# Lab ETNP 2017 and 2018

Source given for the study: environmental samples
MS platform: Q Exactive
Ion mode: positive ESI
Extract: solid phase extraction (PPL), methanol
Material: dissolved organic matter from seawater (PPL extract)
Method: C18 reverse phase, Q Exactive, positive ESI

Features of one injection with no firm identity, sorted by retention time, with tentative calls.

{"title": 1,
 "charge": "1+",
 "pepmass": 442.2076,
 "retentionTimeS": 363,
 "peaks": {"215.1073": [29, "C14H15O2+"], "231.1009": [26, "C14H15O3+"], "269.1173": 34, "283.1329": [34, "C18H19O3+"], "287.1277": 39, "301.1068": 28, "301.1432": [46, "C18H21O4+"], "311.1273": [33, "C19H19O4+"], "315.1224": [40, "C18H19O5+"], "315.1588": [31, "C19H23O4+"], "319.1542": [27, "C18H23O5+"], "329.1383": [72, "C19H21O5+"], "343.1543": [47, "C20H23O5+"], "347.1117": [28, "C18H19O7+"], "347.1495": [60, "C19H23O6+"], "357.1338": [37, "C20H21O6+"], "361.1277": [32, "C19H21O7+"], "361.1650": [62, "C20H25O6+"], "365.1611": [30, "C19H25O7+"], "371.1490": [26, "C21H23O6+"], "375.1443": [57, "C20H23O7+"], "379.1314": 27, "379.1788": 47, "389.1592": [75, "C21H25O7+"], "393.1577": 46, "407.1304": 30, "407.1729": 100, "425.1858": 46}}
-> Likely formula C21H28O9 ([M+NH4]+, ion C21H32NO9+).

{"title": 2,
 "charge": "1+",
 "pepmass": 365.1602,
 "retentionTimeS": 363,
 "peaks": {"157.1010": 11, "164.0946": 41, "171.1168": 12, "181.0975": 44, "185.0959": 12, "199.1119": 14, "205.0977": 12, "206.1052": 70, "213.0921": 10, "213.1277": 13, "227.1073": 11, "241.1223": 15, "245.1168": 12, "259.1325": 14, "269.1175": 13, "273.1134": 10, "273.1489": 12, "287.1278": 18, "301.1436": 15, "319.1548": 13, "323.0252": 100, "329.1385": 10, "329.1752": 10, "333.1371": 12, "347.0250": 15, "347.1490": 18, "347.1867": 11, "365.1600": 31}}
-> Likely formula C19H24O7 ([M+H]+, ion C19H25O7+). Much of the strong signal is not assigned to this ion.

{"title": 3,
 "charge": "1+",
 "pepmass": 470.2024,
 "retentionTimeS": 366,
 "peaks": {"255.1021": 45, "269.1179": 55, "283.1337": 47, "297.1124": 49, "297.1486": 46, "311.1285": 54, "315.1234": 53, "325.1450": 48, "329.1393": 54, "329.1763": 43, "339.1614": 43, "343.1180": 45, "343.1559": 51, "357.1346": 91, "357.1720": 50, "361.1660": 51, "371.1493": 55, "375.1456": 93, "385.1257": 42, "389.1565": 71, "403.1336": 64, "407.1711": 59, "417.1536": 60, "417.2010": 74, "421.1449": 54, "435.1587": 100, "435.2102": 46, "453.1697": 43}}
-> The ion is C22H32NO10+.

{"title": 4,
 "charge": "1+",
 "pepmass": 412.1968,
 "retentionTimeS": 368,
 "peaks": {"225.1275": [15, "C16H17O+"], "229.1221": [21, "C15H17O2+"], "243.1378": [20, "C16H19O2+"], "253.1232": [18, "C17H17O2+"], "257.1169": 23, "257.1541": [15, "C17H21O2+"], "271.1329": [37, "C17H19O3+"], "285.1124": [23, "C17H17O4+"], "285.1487": [25, "C18H21O3+"], "289.1434": [23, "C17H21O4+"], "299.1274": [33, "C18H19O4+"], "303.1225": [21, "C17H19O5+"], "303.1590": [26, "C18H23O4+"], "313.1431": [27, "C19H21O4+"], "317.1382": [44, "C18H21O5+"], "327.1227": [19, "C19H19O5+"], "331.1541": [46, "C19H23O5+"], "335.1490": [26, "C18H23O6+"], "345.1333": [32, "C19H21O6+"], "345.1710": 17, "349.1653": [45, "C19H25O6+"], "359.1492": [47, "C20H23O6+"], "359.1866": 18, "363.1451": [36, "C19H23O7+"], "377.1599": [100, "C20H25O7+"], "377.1983": 22, "395.1715": [61, "C20H27O8+"], "412.1968": [18, "precursor"]}}
-> Likely formula C20H26O8 ([M+NH4]+, ion C20H30NO8+). This scan alone may not settle the call.

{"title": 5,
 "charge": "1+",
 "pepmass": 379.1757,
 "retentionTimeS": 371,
 "peaks": {"119.0856": [32, "C9H11+"], "145.1011": [30, "C11H13+"], "157.1012": [31, "C12H13+"], "171.1170": [40, "C13H15+"], "173.0961": [35, "C12H13O+"], "185.0963": [33, "C13H13O+"], "199.1122": [40, "C14H15O+"], "213.0914": [32, "C14H13O2+"], "213.1274": [37, "C15H17O+"], "227.1069": [43, "C15H15O2+"], "241.1228": [57, "C16H17O2+"], "255.1378": [49, "C17H19O2+"], "259.1327": [35, "C16H19O3+"], "269.1518": 35, "273.1487": [44, "C17H21O3+"], "283.1330": [50, "C18H19O3+"], "287.0853": 46, "287.1288": [33, "C17H19O4+"], "297.1484": [31, "C19H21O3+"], "301.1437": [72, "C18H21O4+"], "315.1271": 30, "315.1630": 53, "329.1396": [33, "C19H21O5+"], "333.1700": [33, "C19H25O5+"], "343.1545": [53, "C20H23O5+"], "347.1547": 47, "361.1659": [65, "C20H25O6+"], "379.1757": [100, "precursor"]}}
-> Likely formula C20H26O7 ([M+H]+, ion C20H27O7+).

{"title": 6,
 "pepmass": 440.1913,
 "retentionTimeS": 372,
 "peaks": {"173.0959": [31, "C12H13O+"], "241.1220": [34, "C16H17O2+"], "257.1174": [31, "C16H17O3+"], "271.1325": [33, "C17H19O3+"], "281.1537": [31, "C19H21O2+"], "285.1119": 37, "299.1277": [48, "C18H19O4+"], "313.1436": [47, "C19H21O4+"], "317.1390": [35, "C18H21O5+"], "327.1225": [43, "C19H19O5+"], "327.1595": [40, "C20H23O4+"], "331.1539": [35, "C19H23O5+"], "341.1447": 36, "341.1696": 35, "345.1333": [58, "C19H21O6+"], "345.1711": [34, "C20H25O5+"], "359.1490": [61, "C20H23O6+"], "359.1865": 48, "363.1439": [38, "C19H23O7+"], "373.1246": 47, "377.1593": [55, "C20H25O7+"], "387.1361": 49, "387.1853": 66, "391.1357": 50, "405.1488": 100, "405.1931": 62, "423.1580": 76, "423.2072": 31}}
-> The ion is C21H30NO9+.

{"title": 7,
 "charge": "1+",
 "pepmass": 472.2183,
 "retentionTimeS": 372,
 "peaks": {"109.0648": [34, "C7H9O+"], "167.0706": [32, "C9H11O3+"], "173.0956": [32, "C12H13O+"], "177.0908": [31, "C11H13O2+"], "231.1020": [33, "C14H15O3+"], "271.1329": 43, "281.1167": 39, "299.1271": 57, "303.1222": 39, "313.1434": [48, "C19H21O4+"], "317.1385": 41, "327.1223": [35, "C19H19O5+"], "331.1173": 41, "331.1509": 44, "341.1380": [52, "C20H21O5+"], "345.1335": [48, "C19H21O6+"], "345.1702": [35, "C20H25O5+"], "359.1492": [60, "C20H23O6+"], "363.1458": 39, "373.1655": [44, "C21H25O6+"], "377.1235": [32, "C19H21O8+"], "377.1601": [56, "C20H25O7+"], "387.1421": 60, "391.1795": 58, "405.1556": [77, "C21H25O8+"], "419.1688": [67, "C22H27O8+"], "423.1727": 37, "437.1848": 100}}
-> The ion is C22H34NO10+.

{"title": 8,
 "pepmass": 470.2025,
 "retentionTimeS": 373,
 "peaks": {"255.1019": [29, "C16H15O3+"], "269.1169": 29, "283.1332": 31, "297.1158": 34, "297.1461": 34, "311.1281": [45, "C19H19O4+"], "315.1235": 39, "329.1391": [50, "C19H21O5+"], "339.1602": [32, "C21H23O4+"], "343.1178": [36, "C19H19O6+"], "343.1552": [47, "C20H23O5+"], "357.1337": [50, "C20H21O6+"], "357.1700": [46, "C21H25O5+"], "371.1869": 36, "375.1420": 68, "375.1871": 33, "385.1704": 30, "389.1579": 57, "389.2050": 30, "393.1509": 33, "403.1321": 49, "403.1773": 30, "407.1696": [44, "C21H27O8+"], "417.1446": 52, "417.2014": 41, "421.1432": 56, "435.1586": 100, "453.1682": 43}}
-> Likely formula C22H28O10 ([M+NH4]+, ion C22H32NO10+).

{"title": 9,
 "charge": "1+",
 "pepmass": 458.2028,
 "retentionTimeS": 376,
 "peaks": {"243.1021": [43, "C15H15O3+"], "257.1175": 54, "261.1124": [41, "C15H17O4+"], "285.1124": 57, "299.1275": [49, "C18H19O4+"], "303.1223": 64, "313.1066": [46, "C18H17O5+"], "317.1383": [60, "C18H21O5+"], "327.1226": [45, "C19H19O5+"], "331.1176": [54, "C18H19O6+"], "331.1551": [39, "C19H23O5+"], "345.1333": [73, "C19H21O6+"], "345.1708": [41, "C20H25O5+"], "359.1500": [49, "C20H23O6+"], "363.1443": [79, "C19H23O7+"], "373.1255": 44, "373.1661": 43, "377.1601": [76, "C20H25O7+"], "381.1537": [40, "C19H25O8+"], "391.1339": 77, "391.1853": [45, "C17H29NO9+•"], "395.1721": 48, "405.1463": 62, "405.1925": 42, "409.1468": 71, "423.1627": 100, "440.2077": 52, "441.1758": [38, "C21H29O10+"]}}
-> The ion is C21H32NO10+.

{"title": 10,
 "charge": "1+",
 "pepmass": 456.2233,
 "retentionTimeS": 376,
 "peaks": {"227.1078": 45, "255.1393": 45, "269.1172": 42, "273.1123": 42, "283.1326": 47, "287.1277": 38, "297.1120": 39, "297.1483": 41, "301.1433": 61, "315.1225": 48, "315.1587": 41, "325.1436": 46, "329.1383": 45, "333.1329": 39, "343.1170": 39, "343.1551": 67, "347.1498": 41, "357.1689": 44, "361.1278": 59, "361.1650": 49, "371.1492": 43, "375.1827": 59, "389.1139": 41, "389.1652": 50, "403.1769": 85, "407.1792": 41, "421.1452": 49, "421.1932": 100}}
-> The ion is C22H34NO9+. This scan alone may not settle the call.

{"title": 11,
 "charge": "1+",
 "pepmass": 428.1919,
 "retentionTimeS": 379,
 "peaks": {"227.1075": [16, "C15H15O2+"], "255.1024": 16, "269.1172": [18, "C17H17O3+"], "273.1122": 21, "287.1275": [22, "C17H19O4+"], "301.1436": [20, "C18H21O4+"], "305.1382": [18, "C17H21O5+"], "315.1222": [24, "C18H19O5+"], "315.1591": [20, "C19H23O4+"], "319.1178": [16, "C17H19O6+"], "329.1378": [16, "C19H21O5+"], "329.1750": 15, "333.1331": [34, "C18H21O6+"], "333.1702": [20, "C19H25O5+"], "343.1547": 16, "347.1489": [27, "C19H23O6+"], "347.1861": 17, "351.1441": [20, "C18H23O7+"], "361.1280": [26, "C19H21O7+"], "361.1659": 18, "365.1598": [25, "C19H25O7+"], "375.1429": [22, "C20H23O7+"], "375.1813": 27, "379.1384": [29, "C19H23O8+"], "393.1540": [47, "C20H25O8+"], "393.1927": 24, "410.2280": 100, "411.1616": 25}}
-> Likely formula C20H26O9 ([M+NH4]+, ion C20H30NO9+).

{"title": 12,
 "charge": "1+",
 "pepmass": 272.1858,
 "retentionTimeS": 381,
 "peaks": {"81.0701": [7, "C6H9+"], "83.0494": 2, "98.0965": [100, "C6H12N+"], "111.0442": [7, "C6H7O2+"], "115.0755": 4, "129.0546": 3, "130.1228": [11, "C7H16NO+"], "143.0704": 3, "177.0915": 2, "180.1379": 3, "181.0863": 3, "198.1129": 3, "205.1224": 2, "208.1334": [11, "C12H18NO2+"], "209.1178": 2, "212.1647": [8, "C12H22NO2+"], "222.1492": [4, "C13H20NO2+"], "223.0975": 3, "223.1327": 3, "237.1126": 3, "240.1231": 2, "240.1596": [18, "C13H22NO3+"], "255.1230": 5}}
-> Likely formula C14H25NO4 ([M+H]+, ion C14H26NO4+). Likely class: Fatty Acyls.

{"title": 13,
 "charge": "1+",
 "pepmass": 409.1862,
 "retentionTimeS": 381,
 "peaks": {"95.0492": [44, "C6H7O+"], "133.1016": [43, "C10H13+"], "157.1014": [49, "C12H13+"], "161.0963": [44, "C11H13O+"], "173.0965": [55, "C12H13O+"], "215.1066": [43, "C14H15O2+"], "227.1073": [47, "C15H15O2+"], "229.1219": [50, "C15H17O2+"], "236.0788": 90, "243.1388": [45, "C16H19O2+"], "253.0860": 57, "253.1237": 49, "254.0898": 100, "257.1162": 49, "267.1379": [45, "C18H19O2+"], "271.1329": [60, "C17H19O3+"], "285.1489": [66, "C18H21O3+"], "296.1003": 59, "299.1279": [53, "C18H19O4+"], "313.1436": [82, "C19H21O4+"], "314.1106": 64, "317.1407": 45, "327.1591": [48, "C20H23O4+"], "331.1545": [61, "C19H23O5+"], "345.1341": [53, "C19H21O6+"], "359.1513": 43, "373.1656": [66, "C21H25O6+"], "391.1768": [74, "C21H27O7+"]}}
-> Likely formula C21H28O8 ([M+H]+, ion C21H29O8+).

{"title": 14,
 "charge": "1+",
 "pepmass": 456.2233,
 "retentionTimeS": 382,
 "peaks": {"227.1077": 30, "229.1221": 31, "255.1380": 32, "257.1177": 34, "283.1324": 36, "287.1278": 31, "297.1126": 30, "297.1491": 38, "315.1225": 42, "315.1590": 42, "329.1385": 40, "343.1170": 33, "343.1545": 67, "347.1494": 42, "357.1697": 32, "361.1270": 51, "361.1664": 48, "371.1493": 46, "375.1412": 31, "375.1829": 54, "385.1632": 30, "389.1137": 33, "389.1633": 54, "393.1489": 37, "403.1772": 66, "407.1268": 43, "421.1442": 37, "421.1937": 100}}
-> Likely formula C22H30O9 ([M+NH4]+, ion C22H34NO9+).

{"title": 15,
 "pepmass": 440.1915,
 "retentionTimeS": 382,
 "peaks": {"243.1375": [33, "C16H19O2+"], "257.1161": 37, "285.1120": 35, "299.1276": [45, "C18H19O4+"], "299.1633": [41, "C19H23O3+"], "313.1436": [43, "C19H21O4+"], "317.1385": [37, "C18H21O5+"], "327.1226": [45, "C19H19O5+"], "327.1595": [53, "C20H23O4+"], "331.1543": [36, "C19H23O5+"], "341.1385": [35, "C20H21O5+"], "341.1754": 44, "345.1334": [73, "C19H21O6+"], "345.1707": [36, "C20H25O5+"], "355.1183": [37, "C20H19O6+"], "359.1487": [52, "C20H23O6+"], "359.1867": 55, "363.1423": 44, "369.1691": 36, "373.1262": 44, "373.1671": 44, "377.1597": [62, "C20H25O7+"], "387.1829": 84, "391.1330": 40, "405.1457": 95, "405.2010": 100, "423.1573": 79, "423.2066": 33}}
-> Likely formula C21H26O9 ([M+NH4]+, ion C21H30NO9+).

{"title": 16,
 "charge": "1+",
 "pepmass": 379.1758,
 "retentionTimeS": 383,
 "peaks": {"105.0699": [38, "C8H9+"], "145.1014": [33, "C11H13+"], "157.1014": [49, "C12H13+"], "171.1169": [33, "C13H15+"], "173.0960": [31, "C12H13O+"], "185.0963": [32, "C13H13O+"], "213.0914": [42, "C14H13O2+"], "213.1273": [35, "C15H17O+"], "227.1063": [39, "C15H15O2+"], "231.1010": [32, "C14H15O3+"], "241.0967": 42, "241.1228": [55, "C16H17O2+"], "255.1117": 70, "255.1384": [53, "C17H19O2+"], "259.1310": 36, "269.1524": 34, "273.1486": [44, "C17H21O3+"], "283.1070": 100, "283.1341": [34, "C18H19O3+"], "287.1290": [39, "C17H19O4+"], "301.1435": [68, "C18H21O4+"], "315.1290": 61, "315.1606": 31, "333.1700": [35, "C19H25O5+"], "343.1537": [46, "C20H23O5+"], "347.1516": 36, "361.1654": [61, "C20H25O6+"], "379.1761": [95, "precursor"]}}
-> Likely formula C20H26O7 ([M+H]+, ion C20H27O7+).

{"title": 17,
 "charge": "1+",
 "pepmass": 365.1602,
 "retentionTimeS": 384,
 "peaks": {"157.1014": [43, "C12H13+"], "159.0810": [36, "C11H11O+"], "171.1167": [42, "C13H15+"], "185.0966": [42, "C13H13O+"], "199.1117": [47, "C14H15O+"], "213.0913": [34, "C14H13O2+"], "213.1272": [41, "C15H17O+"], "217.1227": [38, "C14H17O2+"], "227.1066": [64, "C15H15O2+"], "241.1223": [64, "C16H17O2+"], "245.1176": [50, "C15H17O3+"], "255.1375": [37, "C17H19O2+"], "259.1326": [55, "C16H19O3+"], "269.1171": [39, "C17H17O3+"], "273.1135": 41, "273.1488": [40, "C17H21O3+"], "287.1282": [70, "C17H19O4+"], "287.1641": [36, "C18H23O3+"], "301.1434": [39, "C18H21O4+"], "301.1800": 45, "305.1388": [50, "C17H21O5+"], "315.1230": [40, "C18H19O5+"], "319.1539": [43, "C18H23O5+"], "329.1381": [38, "C19H21O5+"], "333.1375": 44, "347.1494": [69, "C19H23O6+"], "347.1869": 57, "365.1598": [100, "precursor"]}}
-> Likely formula C19H24O7 ([M+H]+, ion C19H25O7+).

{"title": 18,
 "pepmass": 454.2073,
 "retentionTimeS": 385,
 "peaks": {"83.0492": [23, "C5H7O+"], "239.1082": 24, "241.1227": [25, "C16H17O2+"], "253.1241": 27, "267.1381": 30, "271.1332": [26, "C17H19O3+"], "281.1200": 24, "295.1328": [26, "C19H19O3+"], "299.1280": 31, "313.1436": [50, "C19H21O4+"], "327.1227": [31, "C19H19O5+"], "331.1543": [27, "C19H23O5+"], "341.1385": [43, "C20H21O5+"], "341.1761": [24, "C21H25O4+"], "355.1576": 26, "355.1910": 26, "359.1498": [50, "C20H23O6+"], "369.1338": [25, "C21H21O6+"], "373.1630": 48, "373.2070": 31, "377.1606": [42, "C20H25O7+"], "387.1447": [45, "C21H23O7+"], "391.1767": [46, "C21H27O7+"], "401.1538": 43, "401.2067": 28, "405.1515": 35, "419.1672": 100, "437.1806": [53, "C22H29O9+"]}}
-> Likely formula C22H28O9 ([M+NH4]+, ion C22H32NO9+).

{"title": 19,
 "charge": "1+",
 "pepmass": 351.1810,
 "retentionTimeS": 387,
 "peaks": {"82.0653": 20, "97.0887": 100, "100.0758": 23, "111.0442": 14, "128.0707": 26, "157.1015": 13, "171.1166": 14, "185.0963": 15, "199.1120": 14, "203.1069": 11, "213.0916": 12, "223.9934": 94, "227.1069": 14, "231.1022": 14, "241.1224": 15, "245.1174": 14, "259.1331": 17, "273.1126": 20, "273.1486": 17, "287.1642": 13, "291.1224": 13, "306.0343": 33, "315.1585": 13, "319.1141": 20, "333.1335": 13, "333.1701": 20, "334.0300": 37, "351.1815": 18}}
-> The ion is C19H27O6+. This scan alone may not settle the call.
